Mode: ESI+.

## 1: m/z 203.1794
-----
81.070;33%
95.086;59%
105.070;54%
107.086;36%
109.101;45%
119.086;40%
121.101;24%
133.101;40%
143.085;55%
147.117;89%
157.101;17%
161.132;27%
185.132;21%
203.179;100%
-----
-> Fragments with one fitting formula: 161.132 C12H17+, 147.117 C11H15+, 133.101 C10H13+, 119.086 C9H11+, 109.101 C8H13+, 107.086 C8H11+, 105.070 C8H9+, 95.086 C7H11+, 81.070 C6H9+. Formula: undetermined. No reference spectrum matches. It comes off at 5.4 min.

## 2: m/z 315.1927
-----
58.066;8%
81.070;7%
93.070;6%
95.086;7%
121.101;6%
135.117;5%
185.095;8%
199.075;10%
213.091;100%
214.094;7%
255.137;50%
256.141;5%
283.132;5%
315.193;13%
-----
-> Fragments with one fitting formula: 135.117 C10H15+, 95.086 C7H11+, 93.070 C7H9+, 81.070 C6H9+, 58.066 C3H8N+. Formula: undetermined. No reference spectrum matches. It comes off at 5.6 min.

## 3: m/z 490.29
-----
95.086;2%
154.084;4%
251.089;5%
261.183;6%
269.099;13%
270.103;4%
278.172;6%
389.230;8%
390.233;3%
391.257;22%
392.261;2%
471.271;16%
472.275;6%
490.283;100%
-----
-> Fragments with one fitting formula: 95.086 C7H11+. Formula: undetermined. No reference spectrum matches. It comes off at 5.4 min.

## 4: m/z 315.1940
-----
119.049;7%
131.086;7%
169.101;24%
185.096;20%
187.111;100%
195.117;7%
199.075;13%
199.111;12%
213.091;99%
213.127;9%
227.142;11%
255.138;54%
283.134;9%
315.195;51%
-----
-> Fragments with one fitting formula: 169.101 C13H13+, 131.086 C10H11+. Formula: undetermined. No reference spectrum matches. It comes off at 5.5 min.

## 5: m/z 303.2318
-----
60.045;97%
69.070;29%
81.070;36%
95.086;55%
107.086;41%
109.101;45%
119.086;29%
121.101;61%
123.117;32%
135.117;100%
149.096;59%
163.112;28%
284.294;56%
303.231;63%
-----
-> Fragments with one fitting formula: 135.117 C10H15+, 123.117 C9H15+, 119.086 C9H11+, 109.101 C8H13+, 107.086 C8H11+, 95.086 C7H11+, 81.070 C6H9+, 69.070 C5H9+, 60.045 C2H6NO+. Formula: undetermined. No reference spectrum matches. It comes off at 5.5 min.

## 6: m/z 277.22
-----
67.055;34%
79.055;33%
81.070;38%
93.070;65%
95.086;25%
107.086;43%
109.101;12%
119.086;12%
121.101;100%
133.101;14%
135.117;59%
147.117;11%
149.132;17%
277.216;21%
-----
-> Fragments with one fitting formula: 67.055 C5H7+. Formula: undetermined. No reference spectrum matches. It comes off at 5.6 min.

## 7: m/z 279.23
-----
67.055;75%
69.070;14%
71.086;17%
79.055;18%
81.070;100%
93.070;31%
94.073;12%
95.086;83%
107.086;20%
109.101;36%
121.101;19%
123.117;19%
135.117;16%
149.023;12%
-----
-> Fragments with one fitting formula: 135.117 C10H15+, 123.117 C9H15+, 79.055 C6H7+, 71.086 C5H11+, 69.070 C5H9+, 67.055 C5H7+. Formula: undetermined. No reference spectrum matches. It comes off at 5.4 min.

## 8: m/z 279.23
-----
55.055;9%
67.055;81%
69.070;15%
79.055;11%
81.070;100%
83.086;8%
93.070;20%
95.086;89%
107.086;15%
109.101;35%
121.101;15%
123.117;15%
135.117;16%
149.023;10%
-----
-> Fragments with one fitting formula: 135.117 C10H15+, 123.117 C9H15+, 109.101 C8H13+, 107.086 C8H11+, 83.086 C6H11+, 79.055 C6H7+, 69.070 C5H9+, 67.055 C5H7+, 55.055 C4H7+. Formula: undetermined. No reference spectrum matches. It comes off at 5.6 min.

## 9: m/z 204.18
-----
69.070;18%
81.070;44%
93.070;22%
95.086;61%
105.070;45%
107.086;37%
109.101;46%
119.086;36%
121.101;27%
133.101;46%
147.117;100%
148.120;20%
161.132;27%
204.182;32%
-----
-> Formula: undetermined. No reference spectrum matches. It comes off at 5.6 min.

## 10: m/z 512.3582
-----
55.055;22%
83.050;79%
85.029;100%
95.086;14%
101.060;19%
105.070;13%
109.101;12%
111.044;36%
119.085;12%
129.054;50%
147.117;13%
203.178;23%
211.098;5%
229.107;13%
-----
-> Fragments with one fitting formula: 147.117 C11H15+, 119.085 C9H11+, 111.044 C6H7O2+, 109.101 C8H13+, 105.070 C8H9+, 101.060 C5H9O2+, 95.086 C7H11+, 85.029 C4H5O2+, 83.050 C5H7O+, 55.055 C4H7+. Formula: undetermined. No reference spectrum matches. It comes off at 5.6 min.

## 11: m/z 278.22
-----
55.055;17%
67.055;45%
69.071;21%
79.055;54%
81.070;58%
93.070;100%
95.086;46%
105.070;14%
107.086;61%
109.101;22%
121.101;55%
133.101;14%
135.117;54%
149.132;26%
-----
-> The ion is C18H29O2+. Class: Fatty Acyls. What was isolated is the M+1 isotope of that ion. It comes off at 5.4 min.

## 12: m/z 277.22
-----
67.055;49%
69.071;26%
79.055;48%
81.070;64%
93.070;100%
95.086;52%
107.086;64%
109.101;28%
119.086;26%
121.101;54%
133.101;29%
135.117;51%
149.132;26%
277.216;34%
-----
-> Fragments with one fitting formula: 69.071 C5H9+, 67.055 C5H7+. Formula: undetermined. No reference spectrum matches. It comes off at 5.5 min.

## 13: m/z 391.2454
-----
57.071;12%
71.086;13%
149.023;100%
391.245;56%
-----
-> Fragments with one fitting formula: 71.086 C5H11+, 57.071 C4H9+. Formula: undetermined. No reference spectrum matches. It comes off at 5.5 min.

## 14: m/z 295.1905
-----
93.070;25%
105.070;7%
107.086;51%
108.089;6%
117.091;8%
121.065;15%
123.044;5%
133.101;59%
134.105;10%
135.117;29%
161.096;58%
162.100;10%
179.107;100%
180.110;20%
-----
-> Fragments with one fitting formula: 135.117 C10H15+, 133.101 C10H13+, 123.044 C7H7O2+, 121.065 C8H9O+, 117.091 C6H13O2+, 107.086 C8H11+, 105.070 C8H9+, 93.070 C7H9+. Formula: undetermined. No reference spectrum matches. It comes off at 5.5 min.

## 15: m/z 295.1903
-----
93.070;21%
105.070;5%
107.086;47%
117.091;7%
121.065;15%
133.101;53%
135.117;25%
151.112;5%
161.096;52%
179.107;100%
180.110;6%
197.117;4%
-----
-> Fragments with one fitting formula: 135.117 C10H15+, 133.101 C10H13+, 121.065 C8H9O+, 117.091 C6H13O2+, 107.086 C8H11+, 105.070 C8H9+, 93.070 C7H9+. Formula: undetermined. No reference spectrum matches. It comes off at 5.5 min.

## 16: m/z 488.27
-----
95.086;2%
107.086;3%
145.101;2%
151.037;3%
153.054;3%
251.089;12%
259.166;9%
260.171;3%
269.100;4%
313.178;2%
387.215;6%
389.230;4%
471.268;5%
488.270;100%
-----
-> Ion formula probably C26H40NaO7+. What was isolated is the M+1 isotope of that ion. It comes off at 5.5 min.

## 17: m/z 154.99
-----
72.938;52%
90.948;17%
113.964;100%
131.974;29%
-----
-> Likely inorganic or metal-containing ion. It comes off at 5.3 min.

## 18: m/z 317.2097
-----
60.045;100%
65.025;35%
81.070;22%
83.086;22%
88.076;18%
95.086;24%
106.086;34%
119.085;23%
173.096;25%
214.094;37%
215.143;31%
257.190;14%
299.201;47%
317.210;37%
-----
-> Fragments with one fitting formula: 119.085 C9H11+, 106.086 C4H12NO2+, 95.086 C7H11+, 88.076 C4H10NO+, 83.086 C6H11+, 81.070 C6H9+, 60.045 C2H6NO+. Formula: undetermined. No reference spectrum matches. It comes off at 5.4 min.

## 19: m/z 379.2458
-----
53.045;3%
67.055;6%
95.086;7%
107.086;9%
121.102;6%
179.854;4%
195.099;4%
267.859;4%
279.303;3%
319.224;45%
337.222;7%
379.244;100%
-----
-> Fragments with one fitting formula: 107.086 C8H11+, 95.086 C7H11+, 67.055 C5H7+. Formula: undetermined. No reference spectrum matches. It comes off at 5.4 min.

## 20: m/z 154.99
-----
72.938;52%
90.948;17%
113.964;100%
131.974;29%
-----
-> Likely inorganic or metal-containing ion. It comes off at 5.5 min.

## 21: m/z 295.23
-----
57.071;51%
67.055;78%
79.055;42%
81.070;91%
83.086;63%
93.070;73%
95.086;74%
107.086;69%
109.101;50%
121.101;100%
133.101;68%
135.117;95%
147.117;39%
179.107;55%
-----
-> Fragments with one fitting formula: 95.086 C7H11+, 93.070 C7H9+, 83.086 C6H11+, 81.070 C6H9+, 79.055 C6H7+, 67.055 C5H7+, 57.071 C4H9+. Formula: undetermined. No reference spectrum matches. It comes off at 5.6 min.

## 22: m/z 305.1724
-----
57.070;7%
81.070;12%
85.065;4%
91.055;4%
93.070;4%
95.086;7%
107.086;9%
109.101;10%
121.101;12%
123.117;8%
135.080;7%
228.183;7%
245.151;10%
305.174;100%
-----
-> Fragments with one fitting formula: 123.117 C9H15+, 109.101 C8H13+, 107.086 C8H11+, 95.086 C7H11+, 93.070 C7H9+, 91.055 C7H7+, 85.065 C5H9O+, 81.070 C6H9+, 57.070 C4H9+. Possible markers: 91.055 (benzyl or tropylium). Formula: undetermined. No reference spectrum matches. It comes off at 5.6 min.

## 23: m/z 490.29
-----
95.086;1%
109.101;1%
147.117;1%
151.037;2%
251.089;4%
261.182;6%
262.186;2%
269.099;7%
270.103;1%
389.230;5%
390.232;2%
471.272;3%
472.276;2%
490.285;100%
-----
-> Fragments with one fitting formula: 147.117 C11H15+, 109.101 C8H13+, 95.086 C7H11+. Formula: undetermined. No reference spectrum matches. It comes off at 5.6 min.

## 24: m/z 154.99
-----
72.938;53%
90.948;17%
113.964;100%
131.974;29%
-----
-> Likely inorganic or metal-containing ion. It comes off at 5.4 min.

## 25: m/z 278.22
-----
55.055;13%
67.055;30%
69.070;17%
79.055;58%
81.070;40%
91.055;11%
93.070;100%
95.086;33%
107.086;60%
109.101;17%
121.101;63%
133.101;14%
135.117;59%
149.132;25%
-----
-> The ion is C18H29O2+. What was isolated is the M+1 isotope of that ion. It comes off at 5.4 min.

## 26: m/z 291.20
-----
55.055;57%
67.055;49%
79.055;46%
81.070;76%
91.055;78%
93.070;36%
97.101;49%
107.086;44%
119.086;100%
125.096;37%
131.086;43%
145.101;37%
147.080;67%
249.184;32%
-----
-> Fragments with one fitting formula: 97.101 C7H13+, 91.055 C7H7+, 81.070 C6H9+, 79.055 C6H7+, 67.055 C5H7+, 55.055 C4H7+. Possible markers: 91.055 (benzyl or tropylium). Formula: undetermined. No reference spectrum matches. It comes off at 5.4 min.

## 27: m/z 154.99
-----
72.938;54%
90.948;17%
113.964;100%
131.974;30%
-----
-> Likely inorganic or metal-containing ion. It comes off at 5.4 min.

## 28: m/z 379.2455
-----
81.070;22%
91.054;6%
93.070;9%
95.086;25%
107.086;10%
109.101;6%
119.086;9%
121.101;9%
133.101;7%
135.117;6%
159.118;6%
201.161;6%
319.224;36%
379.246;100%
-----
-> Fragments with one fitting formula: 135.117 C10H15+, 133.101 C10H13+, 119.086 C9H11+, 109.101 C8H13+, 107.086 C8H11+, 95.086 C7H11+, 93.070 C7H9+, 91.054 C7H7+, 81.070 C6H9+. Possible markers: 91.054 (benzyl or tropylium). Formula: undetermined. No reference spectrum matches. It comes off at 5.4 min.

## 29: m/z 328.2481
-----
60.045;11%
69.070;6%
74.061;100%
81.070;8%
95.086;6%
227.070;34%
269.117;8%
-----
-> Fragments with one fitting formula: 95.086 C7H11+, 81.070 C6H9+, 74.061 C3H8NO+, 69.070 C5H9+, 60.045 C2H6NO+. Formula: undetermined. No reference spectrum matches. It comes off at 5.3 min.

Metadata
Sample origin: Euphorbiaceae
Instrument: Q-Exactive Plus
Preparation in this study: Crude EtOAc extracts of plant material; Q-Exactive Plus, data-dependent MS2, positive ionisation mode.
Sample metadata: material: plant crude extract; extract: ethyl acetate; setting: New Caledonia; method: Q-Exactive Plus, ddMS2, positive mode
Dataset: New Caledonian Euphorbiaceae part1
Repository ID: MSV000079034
